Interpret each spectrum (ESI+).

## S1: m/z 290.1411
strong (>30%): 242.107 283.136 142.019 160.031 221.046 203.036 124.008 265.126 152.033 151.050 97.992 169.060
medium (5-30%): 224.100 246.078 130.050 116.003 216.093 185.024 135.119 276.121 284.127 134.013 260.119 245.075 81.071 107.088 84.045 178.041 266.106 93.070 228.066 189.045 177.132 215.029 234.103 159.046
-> Fragments with one fitting formula: 135.119 C10H15+, 107.088 C8H11+, 84.045 C4H6NO+, 81.071 C6H9+. No formula scored well. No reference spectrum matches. It comes off at 3.5 min.

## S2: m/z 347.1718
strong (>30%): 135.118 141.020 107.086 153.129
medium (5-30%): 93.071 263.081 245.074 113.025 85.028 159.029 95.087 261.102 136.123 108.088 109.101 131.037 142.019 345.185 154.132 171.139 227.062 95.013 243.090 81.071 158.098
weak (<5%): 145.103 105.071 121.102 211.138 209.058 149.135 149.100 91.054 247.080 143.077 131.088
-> C16H27O8+; most likely C16H26O8 as [M+H]+. No structure assigned. Confidence 0.84. It comes off at 3.5 min.
Assigned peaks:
81.071 = C6H9+
85.028 = C4H5O2+
93.071 = C7H9+
95.013 = C5H3O2+
95.087 = C7H11+
105.071 = C8H9+
107.086 = C8H11+
109.101 = C8H13+
113.025 = C5H5O3+
121.102 = C9H13+
135.118 = C10H15+
141.020 = C6H5O4+
145.103 = C11H13+
153.129 = C10H17O+ loss of C6H10O7
159.029 = C6H7O5+ loss of C10H20O3
171.139 = C10H19O2+ loss of C6H8O6
243.090 = C11H15O6+ loss of C5H12O2
263.081 = C10H15O8+ loss of C6H12

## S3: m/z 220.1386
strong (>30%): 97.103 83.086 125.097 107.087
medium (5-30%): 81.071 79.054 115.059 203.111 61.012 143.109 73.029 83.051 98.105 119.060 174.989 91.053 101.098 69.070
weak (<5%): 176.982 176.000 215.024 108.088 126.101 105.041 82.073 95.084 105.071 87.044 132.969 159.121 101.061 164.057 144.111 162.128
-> Ion formula probably C10H22NO2S+. The call may need more than this one scan. Confidence 0.73. It comes off at 3.6 min.
Assigned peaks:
61.012 = C2H5S+ loss of C8H17NO2
69.070 = C5H9+ loss of C5H13NO2S
73.029 = C3H5O2+ loss of C7H17NS
79.054 = C6H7+ loss of C4H15NO2S
81.071 = C6H9+ loss of C4H13NO2S
83.051 = C5H7O+ loss of C5H15NOS
83.086 = C6H11+ loss of C4H11NO2S
97.103 = C7H13+ loss of C3H9NO2S
101.098 = C6H13O+ loss of C4H9NOS
107.087 = C8H11+ loss of C2H11NO2S
115.059 = C6H11S+ loss of C4H11NO2
125.097 = C8H13O+ loss of C2H9NOS
143.109 = C8H15O2+ loss of C2H7NS
203.111 = C10H19O2S+ loss of NH3

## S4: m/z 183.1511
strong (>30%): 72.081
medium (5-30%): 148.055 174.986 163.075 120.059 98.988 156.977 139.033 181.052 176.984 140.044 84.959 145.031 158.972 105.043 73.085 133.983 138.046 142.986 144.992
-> Ion formula probably C10H19N2O+. Much of the strong signal is not assigned to this ion. It comes off at 3.6 min.

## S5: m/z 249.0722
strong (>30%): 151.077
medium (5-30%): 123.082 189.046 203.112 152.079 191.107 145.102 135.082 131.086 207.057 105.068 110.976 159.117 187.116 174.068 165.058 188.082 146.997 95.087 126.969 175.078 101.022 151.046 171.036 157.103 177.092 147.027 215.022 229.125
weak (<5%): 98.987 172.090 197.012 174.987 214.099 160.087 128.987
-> Fragments with one fitting formula: 157.103 C12H13+, 95.087 C7H11+. Ranked ion formulas (unconfirmed): C12H13N2O2S+ (47% of fragment height). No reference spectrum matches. It comes off at 3.7 min.

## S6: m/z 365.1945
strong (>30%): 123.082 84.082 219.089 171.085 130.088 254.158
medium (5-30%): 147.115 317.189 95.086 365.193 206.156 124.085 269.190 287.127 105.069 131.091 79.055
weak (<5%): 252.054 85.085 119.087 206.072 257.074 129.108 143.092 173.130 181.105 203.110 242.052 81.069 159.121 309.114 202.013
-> C16H33N2O3S2+; most likely C16H32N2O3S2 as [M+H]+. No structure assigned. Confidence 0.76. It comes off at 3.8 min.
Assigned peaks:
79.055 = C6H7+
84.082 = C5H10N+
95.086 = C7H11+
119.087 = C9H11+
123.082 = C8H11O+
130.088 = C6H12NO2+
147.115 = C6H15N2O2+
171.085 = C9H15OS+ loss of C7H18N2O2S
206.156 = C13H20NO+ loss of C3H13NO2S2
219.089 = C10H19OS2+ loss of C6H14N2O2
254.158 = C14H24NOS+ loss of C2H9NO2S
269.190 = C14H25N2O3+ loss of C2H8S2
287.127 = C13H23N2OS2+ loss of C3H10O2
317.189 = C15H29N2O3S+ loss of CH4S
365.193 = precursor
Chance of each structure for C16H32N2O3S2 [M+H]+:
CSCCC(CCCCC(=O)NCCCCC(N)C(=O)O)SC (in silico), p=0.18
not listed, p=0.82

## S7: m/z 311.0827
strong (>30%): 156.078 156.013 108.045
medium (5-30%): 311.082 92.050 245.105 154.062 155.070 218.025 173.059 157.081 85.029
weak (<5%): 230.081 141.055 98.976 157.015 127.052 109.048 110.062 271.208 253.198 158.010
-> [M+H]+ of C12H14N4O4S, probably Sulfadimethoxine, COc1cc(NS(=O)(=O)c2ccc(N)cc2)nc(OC)n1. Confidence 0.78. It comes off at 3.8 min.
Assigned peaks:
85.029 = C4H5O2+
92.050 = C6H6N+
98.976 = H3O4S+
108.045 = C6H6NO+
154.062 = C6H8N3O2+ loss of C6H7NO2S
156.013 = C6H6NO2S+ loss of C6H9N3O2
156.078 = C6H10N3O2+ loss of C6H5NO2S
218.025 = C6H8N3O4S+ loss of C6H7N
245.105 = C12H13N4O2+ loss of H2O2S
311.082 = precursor
Chance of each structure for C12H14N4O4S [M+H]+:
Sulfadimethoxine, COc1cc(NS(=O)(=O)c2ccc(N)cc2)nc(OC)n1, p=0.78
sulphamoprine, COc1cc(OC)nc(NS(=O)(=O)c2ccc(N)cc2)n1, p=0.09
Sulfadoxine, COc1ncnc(NS(=O)(=O)c2ccc(N)cc2)c1OC, p=0.05
not listed, p=0.08

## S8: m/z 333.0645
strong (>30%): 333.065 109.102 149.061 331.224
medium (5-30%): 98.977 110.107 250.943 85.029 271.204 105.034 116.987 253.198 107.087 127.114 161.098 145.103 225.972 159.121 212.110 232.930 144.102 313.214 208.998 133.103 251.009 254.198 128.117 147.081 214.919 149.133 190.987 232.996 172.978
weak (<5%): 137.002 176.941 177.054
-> Tentatively Sulfadimethoxine, COc1cc(NS(=O)(=O)c2ccc(N)cc2)nc(OC)n1 or a related isomer (C12H14N4O4S, [M+Na]+). This scan alone may not settle the call. Confidence 0.67. It comes off at 3.8 min.
Assigned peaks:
85.029 = C4H5O2+
105.034 = C7H5O+
107.087 = C8H11+
109.102 = C8H13+
133.103 = C10H13+ loss of C2HN4NaO4S
147.081 = C10H11O+ loss of C2H3N4NaO3S
149.061 = C9H9O2+ loss of C3H5N4NaO2S
177.054 = C8H10NaO3+ loss of C4H4N4OS
333.065 = precursor
Chance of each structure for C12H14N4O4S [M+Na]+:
Sulfadimethoxine, COc1cc(NS(=O)(=O)c2ccc(N)cc2)nc(OC)n1, p=0.23
not listed, p=0.77

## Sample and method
Organism or sample type: Homo sapiens
Instrument: impact
Preparation in this study: C18 reversed-phase UHPLC on a Bruker Maxis Impact, positive polarity LC-MS/MS. Solvent blanks, standard mixes and swab blanks run alongside samples.
Study design: Untargeted LC-MS/MS metabolomics of human urine and stool samples from people with type 1 diabetes and non-diabetic controls, with normal or overweight status. The design supports comparing disease groups and body-weight groups.
Run details: material: Urine; method: C18 RP-UHPLC, positive mode, Bruker Maxis Impact; clinical group: type 1 diabetes
Study: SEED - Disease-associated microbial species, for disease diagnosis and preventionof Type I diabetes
